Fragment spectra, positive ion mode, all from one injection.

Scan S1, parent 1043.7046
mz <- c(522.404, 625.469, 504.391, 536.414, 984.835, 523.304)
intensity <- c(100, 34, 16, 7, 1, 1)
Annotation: Ion formula C52H105N2O14P2+; adduct and structure open. This scan alone may not settle the call. Much of the strong signal is not assigned to this ion. Elutes at 468 s.

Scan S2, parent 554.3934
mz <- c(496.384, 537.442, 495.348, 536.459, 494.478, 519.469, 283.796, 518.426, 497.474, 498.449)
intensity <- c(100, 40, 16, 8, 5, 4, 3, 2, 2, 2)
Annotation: Ion formula probably C26H57N3O7P+. This scan alone may not settle the call. Elutes at 461 s.

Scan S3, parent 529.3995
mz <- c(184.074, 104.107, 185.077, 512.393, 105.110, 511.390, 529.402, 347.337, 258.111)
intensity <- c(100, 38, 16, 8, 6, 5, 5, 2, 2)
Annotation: By mass alone: 104.107 C5H14NO+. Commonly read as 104.107 (choline), though other structures fit. Tentative formulas, best first: C25H58N2O7P+, score 0.36. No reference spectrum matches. Elutes at 465 s.

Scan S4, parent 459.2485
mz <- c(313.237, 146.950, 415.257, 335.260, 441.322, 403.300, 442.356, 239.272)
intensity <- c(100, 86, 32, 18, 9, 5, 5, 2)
ion <- c(NA, NA, "C20H41NaO5P+ (loss of CO2)", NA, NA, NA, NA, NA)
Annotation: C21H41NaO7P+; most likely C21H41O7P as [M+Na]+. No structure assigned. This scan alone may not settle the call. (p = 0.72). Elutes at 454 s.
Ranked candidates for C21H41O7P [M+Na]+: 0.18 C=COP(=O)(O)OCC(O)COC(=O)CCCCCCCCCCCCCCC; 0.07 CCCCCCCCCCCCCCCC(=O)OCC(O)COP1(=O)OCCO1 (in silico); 0.75 not listed

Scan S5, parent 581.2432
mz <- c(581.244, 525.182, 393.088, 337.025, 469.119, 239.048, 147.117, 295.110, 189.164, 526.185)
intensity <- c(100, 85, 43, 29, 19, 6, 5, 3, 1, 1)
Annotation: Mass differences fit C4H8 to 525.182. By mass alone: 147.117 C11H15+. Tentative formulas, best first: C23H42NaO15+, score 0.11. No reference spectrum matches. Elutes at 477 s.

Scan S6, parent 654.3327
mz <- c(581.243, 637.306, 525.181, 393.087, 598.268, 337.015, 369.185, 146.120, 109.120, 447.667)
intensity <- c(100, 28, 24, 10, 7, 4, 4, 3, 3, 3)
ion <- c("C29H43O8P2+ (loss of C4H11N)", "C33H51O8P2+ (loss of NH3)", "C25H35O8P2+ (loss of C8H19N)", "C15H23O8P2+", "C29H46NO8P2+ (loss of C4H8)", NA, NA, NA, NA, NA)
Annotation: Ion formula probably C33H54NO8P2+. (p = 0.58). Elutes at 474 s.
Ranked candidates for C33H50O8P2 [M+NH4]+: 0.33 CC(C)(C)c1ccc(OP2(=O)OCC3(CO2)COP(=O)(Oc2ccc(C(C)(C)C)cc2C(C)(C)C)OC3)c(C(C)(C)C)c1; 0.67 not listed

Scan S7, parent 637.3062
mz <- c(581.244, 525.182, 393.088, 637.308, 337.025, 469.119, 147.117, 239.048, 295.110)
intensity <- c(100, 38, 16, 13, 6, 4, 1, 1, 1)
ion <- c("C29H43O8P2+ (loss of C4H8)", "C25H35O8P2+ (loss of C8H16)", "C15H23O8P2+", "C33H51O8P2+ (precursor)", "C11H15O8P2+", "C21H27O8P2+ (loss of C12H24)", NA, NA, NA)
Annotation: Ion formula probably C33H51O8P2+. Another ion of the same compound would help confirm this. (p = 0.69). Elutes at 473 s.

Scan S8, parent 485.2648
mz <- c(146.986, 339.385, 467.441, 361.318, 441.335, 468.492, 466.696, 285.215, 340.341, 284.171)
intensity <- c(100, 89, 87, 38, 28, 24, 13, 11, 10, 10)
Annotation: Ion formula C23H43NaO7P+; adduct and structure open. This scan alone may not settle the call. Elutes at 470 s.

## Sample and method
Acquired on: LTQ Velos ETD
Run details: method: LC-MS/MS lipidomics positive mode; run type: pooled QC
Project: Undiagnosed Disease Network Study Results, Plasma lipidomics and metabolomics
